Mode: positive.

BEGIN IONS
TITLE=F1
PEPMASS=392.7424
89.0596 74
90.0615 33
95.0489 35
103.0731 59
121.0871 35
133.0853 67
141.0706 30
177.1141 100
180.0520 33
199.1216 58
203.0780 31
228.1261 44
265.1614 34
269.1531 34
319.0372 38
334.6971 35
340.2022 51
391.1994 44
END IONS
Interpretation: By mass alone: 89.0596 C4H9O2+. Retention 3.2 min.

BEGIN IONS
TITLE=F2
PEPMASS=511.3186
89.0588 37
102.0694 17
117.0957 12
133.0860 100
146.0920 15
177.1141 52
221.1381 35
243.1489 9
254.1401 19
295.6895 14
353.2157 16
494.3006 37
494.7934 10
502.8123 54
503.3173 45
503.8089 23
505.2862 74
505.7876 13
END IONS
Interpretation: By mass alone: 89.0588 C4H9O2+. Retention 3.4 min.

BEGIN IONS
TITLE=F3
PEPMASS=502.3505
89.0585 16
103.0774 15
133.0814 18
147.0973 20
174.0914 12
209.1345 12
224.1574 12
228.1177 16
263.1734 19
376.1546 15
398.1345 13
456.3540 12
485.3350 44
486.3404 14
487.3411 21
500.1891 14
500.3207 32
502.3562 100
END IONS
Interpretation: By mass alone: 89.0585 C4H9O2+. Retention 3.6 min.

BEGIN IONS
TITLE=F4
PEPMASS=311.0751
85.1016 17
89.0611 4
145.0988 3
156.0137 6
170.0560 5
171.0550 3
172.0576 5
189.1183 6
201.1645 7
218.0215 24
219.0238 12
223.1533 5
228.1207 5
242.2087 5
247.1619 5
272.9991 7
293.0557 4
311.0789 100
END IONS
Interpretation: Mass differences fit C2H8NO4P to 170.0560. By mass alone: 89.0611 C4H9O2+, 85.1016 C6H13+. Retention 3.2 min.

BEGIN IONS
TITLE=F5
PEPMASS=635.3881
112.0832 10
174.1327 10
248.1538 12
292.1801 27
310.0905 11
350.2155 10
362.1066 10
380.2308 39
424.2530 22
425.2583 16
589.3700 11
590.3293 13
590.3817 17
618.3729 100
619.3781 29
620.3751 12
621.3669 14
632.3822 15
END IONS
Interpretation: Tentative composition C28H59O15+. A better scan would help confirm this. Some main peaks are unassigned, so the spectrum may be mixed. Retention 2.9 min.

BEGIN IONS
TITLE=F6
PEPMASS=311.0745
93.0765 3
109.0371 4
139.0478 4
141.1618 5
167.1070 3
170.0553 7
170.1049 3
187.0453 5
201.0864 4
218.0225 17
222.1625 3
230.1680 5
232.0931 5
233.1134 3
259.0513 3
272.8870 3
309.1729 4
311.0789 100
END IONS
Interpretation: Mass differences fit C2H8NO4P to 170.0553. Retention 3.2 min.

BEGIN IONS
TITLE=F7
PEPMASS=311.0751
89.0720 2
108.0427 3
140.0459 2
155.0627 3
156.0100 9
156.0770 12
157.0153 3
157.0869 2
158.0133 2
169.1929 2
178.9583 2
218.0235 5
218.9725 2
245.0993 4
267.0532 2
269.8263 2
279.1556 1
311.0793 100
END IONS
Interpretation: By mass alone: 89.0720 C3H9N2O+. Retention 3.5 min.

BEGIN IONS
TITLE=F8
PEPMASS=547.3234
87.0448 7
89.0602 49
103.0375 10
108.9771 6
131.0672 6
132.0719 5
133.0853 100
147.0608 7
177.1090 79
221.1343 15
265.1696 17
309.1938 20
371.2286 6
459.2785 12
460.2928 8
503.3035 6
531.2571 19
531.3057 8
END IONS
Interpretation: By mass alone: 103.0375 C4H7O3+, 89.0602 C4H9O2+, 87.0448 C4H7O2+. Retention 2.9 min.

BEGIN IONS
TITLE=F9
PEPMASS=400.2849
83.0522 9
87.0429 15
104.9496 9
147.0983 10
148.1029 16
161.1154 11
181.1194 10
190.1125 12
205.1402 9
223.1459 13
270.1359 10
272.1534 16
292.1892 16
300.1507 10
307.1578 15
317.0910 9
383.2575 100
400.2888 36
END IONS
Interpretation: Mass differences fit NH3 to 383.2575. By mass alone: 87.0429 C4H7O2+. Retention 3.3 min.

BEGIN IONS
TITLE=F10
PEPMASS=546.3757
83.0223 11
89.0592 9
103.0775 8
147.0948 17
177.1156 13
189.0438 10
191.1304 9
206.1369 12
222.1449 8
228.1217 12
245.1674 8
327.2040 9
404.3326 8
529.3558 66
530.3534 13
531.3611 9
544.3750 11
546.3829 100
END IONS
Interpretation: By mass alone: 89.0592 C4H9O2+, 83.0223 C3H3N2O+. Retention 3.7 min.

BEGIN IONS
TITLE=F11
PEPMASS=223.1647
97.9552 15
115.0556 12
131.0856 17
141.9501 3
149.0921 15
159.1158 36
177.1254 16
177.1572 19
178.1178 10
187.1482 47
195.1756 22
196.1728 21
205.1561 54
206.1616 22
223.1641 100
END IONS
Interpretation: Composition C9H23N2O4+; not identified further. Another ion of the same compound would help confirm this. Retention 3.7 min.

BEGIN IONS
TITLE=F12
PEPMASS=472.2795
89.0597 41 C4H9O2+
103.0744 7 C5H11O2+
113.0598 6 C6H9O2+
131.0702 8 C6H11O3+
133.0852 100 C6H13O3+
134.0888 7
155.0995 10
175.1040 6
177.1112 57 C8H17O4+
178.1149 7
199.1220 8
243.1504 11
265.1621 17 C12H25O6+
283.1829 7
309.1891 9 C14H29O7+
327.2021 7 C14H31O8+
397.2392 6 C18H37O9+
465.7799 7
END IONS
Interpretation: Tentative composition C20H42NO11+. A better scan would help confirm this. Confidence 0.73. Retention 3.4 min.

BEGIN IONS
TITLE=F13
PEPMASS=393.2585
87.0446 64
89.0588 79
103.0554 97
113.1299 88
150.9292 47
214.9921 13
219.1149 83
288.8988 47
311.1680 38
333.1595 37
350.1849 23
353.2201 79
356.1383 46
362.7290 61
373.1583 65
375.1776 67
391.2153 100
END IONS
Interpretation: By mass alone: 89.0588 C4H9O2+, 87.0446 C4H7O2+. Retention 3.2 min.

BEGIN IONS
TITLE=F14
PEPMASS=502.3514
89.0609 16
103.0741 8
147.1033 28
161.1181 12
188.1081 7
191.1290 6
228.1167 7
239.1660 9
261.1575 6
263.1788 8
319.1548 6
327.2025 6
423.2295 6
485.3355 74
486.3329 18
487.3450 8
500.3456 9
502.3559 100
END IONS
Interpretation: By mass alone: 89.0609 C4H9O2+. Retention 3.6 min.

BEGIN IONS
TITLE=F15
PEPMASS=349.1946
95.0871 12 C7H11+
183.1055 9
211.1134 10 C15H15O+
224.1501 10
227.1399 16 C14H20NaO+
229.1604 9 C16H21O+
233.1202 10
233.1572 11
267.1706 18
273.1450 13
285.1833 21 C17H26NaO2+
289.1288 14
289.1751 9 C16H26NaO3+
303.1909 22 C17H28NaO3+
313.1849 14
331.1876 100 C18H28NaO4+
332.1932 39
349.1976 25 C18H30NaO5+ precursor
END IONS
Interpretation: Tentative composition C18H30NaO5+. Another ion of the same compound would help confirm this. Confidence 0.60. Retention 4.0 min.

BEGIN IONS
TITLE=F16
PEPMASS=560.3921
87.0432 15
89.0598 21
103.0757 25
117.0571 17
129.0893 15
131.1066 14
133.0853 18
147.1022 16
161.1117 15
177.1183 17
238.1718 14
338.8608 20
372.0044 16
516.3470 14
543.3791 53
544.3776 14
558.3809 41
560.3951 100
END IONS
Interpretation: By mass alone: 89.0598 C4H9O2+, 87.0432 C4H7O2+. Retention 3.9 min.

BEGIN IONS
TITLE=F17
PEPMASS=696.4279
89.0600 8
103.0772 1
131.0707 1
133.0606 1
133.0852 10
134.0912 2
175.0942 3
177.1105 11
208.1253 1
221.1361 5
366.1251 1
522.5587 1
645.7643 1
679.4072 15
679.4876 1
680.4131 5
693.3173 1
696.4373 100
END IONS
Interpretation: By mass alone: 89.0600 C4H9O2+. Retention 3.1 min.

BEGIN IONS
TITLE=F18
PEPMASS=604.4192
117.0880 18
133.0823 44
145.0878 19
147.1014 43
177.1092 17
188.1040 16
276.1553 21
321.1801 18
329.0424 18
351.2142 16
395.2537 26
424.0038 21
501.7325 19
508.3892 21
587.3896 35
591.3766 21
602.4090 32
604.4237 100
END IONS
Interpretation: Mass differences fit NH3 to 587.3896. Retention 4.0 min.

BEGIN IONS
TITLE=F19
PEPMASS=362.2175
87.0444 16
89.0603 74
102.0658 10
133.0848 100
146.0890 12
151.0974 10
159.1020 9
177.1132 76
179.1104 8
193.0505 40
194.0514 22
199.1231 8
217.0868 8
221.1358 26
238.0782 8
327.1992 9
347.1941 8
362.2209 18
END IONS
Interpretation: By mass alone: 89.0603 C4H9O2+, 87.0444 C4H7O2+. Retention 3.1 min.

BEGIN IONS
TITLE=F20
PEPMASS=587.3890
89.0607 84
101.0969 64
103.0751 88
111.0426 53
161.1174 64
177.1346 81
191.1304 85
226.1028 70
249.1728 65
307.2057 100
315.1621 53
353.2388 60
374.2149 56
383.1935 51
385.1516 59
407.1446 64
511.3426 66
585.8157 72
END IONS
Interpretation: Tentative formulas, best first: C30H55N2O9+ 0.18. By mass alone: 89.0607 C4H9O2+. Retention 4.0 min.

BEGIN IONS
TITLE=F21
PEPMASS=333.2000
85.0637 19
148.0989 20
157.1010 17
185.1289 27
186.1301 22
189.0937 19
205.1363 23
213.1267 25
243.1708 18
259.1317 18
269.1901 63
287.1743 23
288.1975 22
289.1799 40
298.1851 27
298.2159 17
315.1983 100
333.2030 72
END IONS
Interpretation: Tentative composition C20H27O4+. The selected precursor is its M+2 isotope peak. Retention 4.2 min.

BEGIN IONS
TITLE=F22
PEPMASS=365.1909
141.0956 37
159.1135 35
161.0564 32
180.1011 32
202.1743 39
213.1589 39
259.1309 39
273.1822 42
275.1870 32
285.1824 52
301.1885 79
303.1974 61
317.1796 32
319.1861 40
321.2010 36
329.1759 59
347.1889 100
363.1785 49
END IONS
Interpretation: Tentative composition C20H29O6+. A better scan would help confirm this. Retention 4.1 min.

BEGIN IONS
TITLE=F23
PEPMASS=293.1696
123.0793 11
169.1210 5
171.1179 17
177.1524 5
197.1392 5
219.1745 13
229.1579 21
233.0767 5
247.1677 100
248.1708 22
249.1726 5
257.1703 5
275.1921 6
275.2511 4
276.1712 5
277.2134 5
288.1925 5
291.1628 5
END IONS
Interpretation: Tentative formulas, best first: C12H25N2O6+ 0.15. Retention 3.9 min.

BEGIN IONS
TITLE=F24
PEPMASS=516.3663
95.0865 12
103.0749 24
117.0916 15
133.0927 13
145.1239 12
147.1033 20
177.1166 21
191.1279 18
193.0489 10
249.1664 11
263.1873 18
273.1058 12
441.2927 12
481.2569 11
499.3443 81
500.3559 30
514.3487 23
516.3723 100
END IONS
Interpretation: By mass alone: 145.1239 C8H17O2+, 95.0865 C7H11+. Retention 3.9 min.

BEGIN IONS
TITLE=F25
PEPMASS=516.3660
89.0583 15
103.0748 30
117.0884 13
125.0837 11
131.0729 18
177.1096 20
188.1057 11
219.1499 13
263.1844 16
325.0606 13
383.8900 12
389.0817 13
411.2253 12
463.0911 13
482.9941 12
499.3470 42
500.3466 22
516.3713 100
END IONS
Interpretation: By mass alone: 89.0583 C4H9O2+. Retention 3.9 min.

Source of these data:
Sample origin: Homo sapiens
Mass spectrometer: maXis
Preparation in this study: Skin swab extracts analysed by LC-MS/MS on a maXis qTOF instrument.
Sample metadata: material: skin swab extract
Data set: skin swabs
MassIVE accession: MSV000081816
